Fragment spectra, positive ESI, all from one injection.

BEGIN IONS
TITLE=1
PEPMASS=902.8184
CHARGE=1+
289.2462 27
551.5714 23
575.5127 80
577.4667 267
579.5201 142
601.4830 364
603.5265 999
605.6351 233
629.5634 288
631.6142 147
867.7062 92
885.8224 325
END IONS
The ion is C57H108NO6+. Retention time: 28.5 min.

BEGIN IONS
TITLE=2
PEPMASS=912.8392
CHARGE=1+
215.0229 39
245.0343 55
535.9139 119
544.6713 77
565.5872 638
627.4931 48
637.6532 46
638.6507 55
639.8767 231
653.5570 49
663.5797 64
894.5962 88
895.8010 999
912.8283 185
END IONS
Ion formula probably C59H110NO5+. A better scan would help confirm this. Retention time: 29.1 min.

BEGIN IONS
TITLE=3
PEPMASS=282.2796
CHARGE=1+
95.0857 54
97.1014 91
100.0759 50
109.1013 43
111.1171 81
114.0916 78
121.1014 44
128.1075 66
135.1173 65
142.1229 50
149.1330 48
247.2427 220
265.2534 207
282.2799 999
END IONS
Precursor loses NH3 to 265.2534, H2O + NH3 to 247.2427. Fragments: 265.2534 C18H33O+, 247.2427 C18H31+, 111.1171 C8H15+, 97.1014 C7H13+. Tentatively the lipid FA 18:1 amide (C18H35NO, [M+H]+). Retention time: 28.9 min.

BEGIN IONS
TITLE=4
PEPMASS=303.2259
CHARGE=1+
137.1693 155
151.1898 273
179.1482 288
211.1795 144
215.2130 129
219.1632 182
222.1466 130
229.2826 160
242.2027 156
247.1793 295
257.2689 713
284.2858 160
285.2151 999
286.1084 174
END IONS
Precursor loses H2O to 285.2151. No confident formula. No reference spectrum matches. Retention time: 29.3 min.

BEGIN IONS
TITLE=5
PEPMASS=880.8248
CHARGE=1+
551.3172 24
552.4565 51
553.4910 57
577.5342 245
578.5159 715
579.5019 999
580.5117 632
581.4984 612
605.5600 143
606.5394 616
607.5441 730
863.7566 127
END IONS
Ion formula probably C55H108NO6+. The selected precursor is its M+2 isotope peak. Retention time: 28.9 min.

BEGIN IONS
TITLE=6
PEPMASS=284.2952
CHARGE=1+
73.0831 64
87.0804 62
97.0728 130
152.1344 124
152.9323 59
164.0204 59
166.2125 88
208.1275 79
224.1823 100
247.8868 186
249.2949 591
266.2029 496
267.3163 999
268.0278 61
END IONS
Ion formula probably C18H38NO+. Some main peaks are unassigned, so the spectrum may be mixed. Retention time: 29.8 min.

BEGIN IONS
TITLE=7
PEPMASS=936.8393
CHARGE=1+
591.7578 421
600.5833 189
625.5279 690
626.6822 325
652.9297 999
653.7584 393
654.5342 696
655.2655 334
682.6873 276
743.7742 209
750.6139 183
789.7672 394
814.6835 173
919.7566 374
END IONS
Ion formula probably C61H110NO5+. A better scan would help confirm this. Retention time: 28.9 min.

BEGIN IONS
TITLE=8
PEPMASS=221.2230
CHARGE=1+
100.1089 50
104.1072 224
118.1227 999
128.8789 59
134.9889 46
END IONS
By mass alone: 118.1227 C6H16NO+, 104.1072 C5H14NO+. No confident formula. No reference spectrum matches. Retention time: 29.9 min.

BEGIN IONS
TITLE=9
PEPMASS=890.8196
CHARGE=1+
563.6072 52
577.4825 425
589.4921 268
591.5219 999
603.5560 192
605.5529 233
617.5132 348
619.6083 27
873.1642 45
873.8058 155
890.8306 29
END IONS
Assigned ions: 605.5529 C39H73O4+, 603.5560 C36H75O6+, 577.4825 C36H65O5+. Ion formula probably C56H108NO6+. Retention time: 28.6 min.

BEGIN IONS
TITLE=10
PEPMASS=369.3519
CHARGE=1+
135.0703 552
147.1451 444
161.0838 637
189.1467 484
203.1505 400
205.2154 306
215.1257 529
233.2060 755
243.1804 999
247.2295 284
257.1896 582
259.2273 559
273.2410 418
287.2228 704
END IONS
Ion formula probably C27H45+. A better scan would help confirm this. Some main peaks are unassigned, so the spectrum may be mixed. Retention time: 29.1 min.

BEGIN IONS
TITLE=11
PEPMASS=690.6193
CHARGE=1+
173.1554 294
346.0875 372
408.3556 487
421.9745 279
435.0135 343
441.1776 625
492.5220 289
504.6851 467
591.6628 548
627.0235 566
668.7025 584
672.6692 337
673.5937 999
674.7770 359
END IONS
Precursor loses NH3 to 673.5937. Tentatively the lipid CE 20:4 (C47H76O2, [M+NH4]+). Retention time: 28.4 min.

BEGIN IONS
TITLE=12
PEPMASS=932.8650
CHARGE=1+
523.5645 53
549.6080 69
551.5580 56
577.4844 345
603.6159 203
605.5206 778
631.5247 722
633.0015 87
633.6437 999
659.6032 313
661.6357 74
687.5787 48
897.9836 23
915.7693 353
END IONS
The ion is C59H114NO6+. Retention time: 29.5 min.

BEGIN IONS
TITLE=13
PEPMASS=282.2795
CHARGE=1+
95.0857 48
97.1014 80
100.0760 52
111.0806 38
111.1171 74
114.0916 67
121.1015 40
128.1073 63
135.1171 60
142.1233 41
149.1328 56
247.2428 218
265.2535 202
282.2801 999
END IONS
Precursor loses NH3 to 265.2535, H2O + NH3 to 247.2428. Fragments: 265.2535 C18H33O+, 247.2428 C18H31+, 97.1014 C7H13+. Tentatively the lipid FA 18:1 amide (C18H35NO, [M+H]+). Retention time: 28.5 min.

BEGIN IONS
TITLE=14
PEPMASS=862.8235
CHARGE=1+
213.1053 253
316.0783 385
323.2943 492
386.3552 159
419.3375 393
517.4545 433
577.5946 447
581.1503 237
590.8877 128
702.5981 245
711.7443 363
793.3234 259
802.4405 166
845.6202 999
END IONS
Ion formula probably C55H108NO5+. A better scan would help confirm this. Retention time: 29.2 min.

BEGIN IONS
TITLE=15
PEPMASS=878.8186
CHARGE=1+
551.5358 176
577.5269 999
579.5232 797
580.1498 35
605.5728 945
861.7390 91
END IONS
The ion is C55H108NO6+. Retention time: 28.9 min.

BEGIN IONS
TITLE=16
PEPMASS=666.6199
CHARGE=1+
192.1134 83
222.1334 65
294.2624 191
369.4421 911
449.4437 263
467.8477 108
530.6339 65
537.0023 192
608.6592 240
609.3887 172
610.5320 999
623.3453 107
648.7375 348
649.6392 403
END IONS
Ion formula probably C45H80NO2+. A better scan would help confirm this. Retention time: 28.7 min.

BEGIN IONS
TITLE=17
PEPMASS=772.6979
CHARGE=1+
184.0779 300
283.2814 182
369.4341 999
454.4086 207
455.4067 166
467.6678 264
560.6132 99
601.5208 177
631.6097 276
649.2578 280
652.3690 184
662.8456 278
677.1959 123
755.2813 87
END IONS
Ion formula probably C53H90NO2+. A better scan would help confirm this. Retention time: 29.7 min.

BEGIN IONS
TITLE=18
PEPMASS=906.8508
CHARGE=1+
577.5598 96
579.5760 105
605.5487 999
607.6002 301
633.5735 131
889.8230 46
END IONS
The ion is C57H112NO6+. A better scan would help confirm this. Retention time: 29.5 min.

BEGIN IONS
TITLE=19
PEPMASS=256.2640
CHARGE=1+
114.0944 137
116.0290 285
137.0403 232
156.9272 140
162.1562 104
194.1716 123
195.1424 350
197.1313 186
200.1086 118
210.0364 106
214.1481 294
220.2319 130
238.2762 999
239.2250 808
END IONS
Ion formula probably C16H34NO+. A better scan would help confirm this. Some main peaks are unassigned, so the spectrum may be mixed. Retention time: 29.2 min.

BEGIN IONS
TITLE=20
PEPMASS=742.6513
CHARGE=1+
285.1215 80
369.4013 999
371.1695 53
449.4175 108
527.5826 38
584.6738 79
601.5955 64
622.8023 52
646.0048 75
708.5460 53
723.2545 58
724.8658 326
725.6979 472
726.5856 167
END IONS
Ion formula probably C51H84NO2+. A better scan would help confirm this. Some main peaks are unassigned, so the spectrum may be mixed. Retention time: 28.5 min.

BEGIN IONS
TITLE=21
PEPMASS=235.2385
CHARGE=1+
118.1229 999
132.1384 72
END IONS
Ion formula probably C12H31N2O2+. A better scan would help confirm this. Retention time: 28.7 min.

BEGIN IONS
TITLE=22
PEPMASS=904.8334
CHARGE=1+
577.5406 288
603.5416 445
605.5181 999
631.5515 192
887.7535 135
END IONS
The ion is C57H110NO6+. A better scan would help confirm this. Retention time: 28.8 min.

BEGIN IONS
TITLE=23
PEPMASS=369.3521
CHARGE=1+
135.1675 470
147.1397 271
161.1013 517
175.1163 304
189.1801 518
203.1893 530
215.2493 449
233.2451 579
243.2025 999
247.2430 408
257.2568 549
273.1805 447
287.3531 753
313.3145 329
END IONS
The ion is C27H45+. A better scan would help confirm this. Some main peaks are unassigned, so the spectrum may be mixed. Retention time: 29.7 min.

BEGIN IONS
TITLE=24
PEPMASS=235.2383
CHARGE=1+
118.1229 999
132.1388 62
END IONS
Ion formula probably C12H31N2O2+. Retention time: 29.6 min.

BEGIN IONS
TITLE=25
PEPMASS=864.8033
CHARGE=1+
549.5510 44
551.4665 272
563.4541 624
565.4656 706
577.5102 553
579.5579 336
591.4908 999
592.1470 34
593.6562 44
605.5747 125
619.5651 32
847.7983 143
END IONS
Ion formula probably C54H106NO6+. Retention time: 28.7 min.

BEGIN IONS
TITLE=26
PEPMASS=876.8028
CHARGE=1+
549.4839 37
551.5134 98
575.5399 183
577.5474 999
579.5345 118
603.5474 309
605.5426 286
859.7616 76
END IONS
The ion is C55H106NO6+. A better scan would help confirm this. Retention time: 28.5 min.

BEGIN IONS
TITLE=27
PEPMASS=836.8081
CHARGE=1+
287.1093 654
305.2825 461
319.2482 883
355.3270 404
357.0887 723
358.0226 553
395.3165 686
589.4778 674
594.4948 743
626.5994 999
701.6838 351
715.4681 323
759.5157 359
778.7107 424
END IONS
Fragments: 395.3165 C24H43O4+, 319.2482 C17H35O5+. Ion formula probably C53H106NO5+. Retention time: 29.3 min.

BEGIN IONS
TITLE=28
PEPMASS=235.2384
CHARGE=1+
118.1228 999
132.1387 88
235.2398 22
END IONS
Main product ions: 132.1387 C7H18NO+, 118.1228 C6H16NO+. Ion formula probably C12H31N2O2+. Retention time: 29.2 min.

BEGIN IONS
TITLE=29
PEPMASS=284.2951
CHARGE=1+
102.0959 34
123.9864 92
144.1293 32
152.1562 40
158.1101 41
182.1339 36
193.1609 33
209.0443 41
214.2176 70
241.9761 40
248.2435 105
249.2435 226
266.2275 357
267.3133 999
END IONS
Ion formula probably C18H38NO+. Some main peaks are unassigned, so the spectrum may be mixed. Retention time: 28.6 min.

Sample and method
Organism: Homo sapiens
Acquired on: LTQ Orbitrap Velos
Sample: treatment: mock infection; material: cells; strain: HEK293T-ACE2
Title: A global lipid map reveals host dependency factors conserved across SARS-CoV-2 variants
MassIVE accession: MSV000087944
